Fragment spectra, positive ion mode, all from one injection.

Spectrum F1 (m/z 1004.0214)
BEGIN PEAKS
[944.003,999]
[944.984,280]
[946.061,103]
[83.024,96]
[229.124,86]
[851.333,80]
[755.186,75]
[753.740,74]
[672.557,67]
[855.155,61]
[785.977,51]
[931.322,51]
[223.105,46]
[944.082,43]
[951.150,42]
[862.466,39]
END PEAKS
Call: Mass differences fit C2H4O2 to 944.003. Fragments with one fitting formula: 83.024 C3H3N2O+. No confident formula. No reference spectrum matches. Eluted at 0.9 min.

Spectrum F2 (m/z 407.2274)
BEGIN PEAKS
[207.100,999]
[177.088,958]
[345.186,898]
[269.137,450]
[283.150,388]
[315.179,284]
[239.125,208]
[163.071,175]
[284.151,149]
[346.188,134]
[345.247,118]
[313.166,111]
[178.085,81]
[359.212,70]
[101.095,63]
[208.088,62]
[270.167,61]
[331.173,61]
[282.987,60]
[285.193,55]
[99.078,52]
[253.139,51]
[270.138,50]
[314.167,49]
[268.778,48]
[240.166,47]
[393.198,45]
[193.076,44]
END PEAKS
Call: C15H31N6O7+; most likely C15H30N6O7 as [M+H]+. No structure assigned. Estimated probability 0.71. Eluted at 3.6 min.
Assigned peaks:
  345.186 C13H25N6O5+ (loss of C2H6O2)
  331.173 C12H23N6O5+ (loss of C3H8O2)
  285.193 C13H25N4O3+
  283.150 C10H23N2O7+
  270.167 C9H24N3O6+
  253.139 C9H21N2O6+
  240.166 C7H22N5O4+
  239.125 C8H19N2O6+
  208.088 C13H10N3+
  193.076 C13H9N2+
  178.085 C10H12NO2+
  163.071 C5H11N2O4+
Chance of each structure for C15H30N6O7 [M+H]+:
  0.49 COCOCN(COC)c1nc(N(CO)COC)nc(N(COC)COC)n1
  0.51 none of these

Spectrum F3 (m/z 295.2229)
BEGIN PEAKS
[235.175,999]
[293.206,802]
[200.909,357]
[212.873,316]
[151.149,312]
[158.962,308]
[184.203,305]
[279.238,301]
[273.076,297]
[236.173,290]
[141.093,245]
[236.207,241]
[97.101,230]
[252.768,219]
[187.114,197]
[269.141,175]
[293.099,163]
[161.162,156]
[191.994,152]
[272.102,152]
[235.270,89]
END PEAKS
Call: Fragments with one fitting formula: 151.149 C11H19+, 97.101 C7H13+. No confident formula. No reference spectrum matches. Eluted at 5.8 min.

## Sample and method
Organism: Homo sapiens
Instrument: maXis
Preparation in this study: Saliva extracted with methanol-water (4:1); reverse-phase C18 LC-MS/MS, positive electrospray ionisation, maXis QTOF; features processed with MZmine2 and GNPS.
Extract: methanol-water (4:1)
Material: saliva
Clinical group: healthy, caries free
Dentition stage: Primary
Method: C18 reverse phase, ESI positive, maXis
Project: Children Saliva
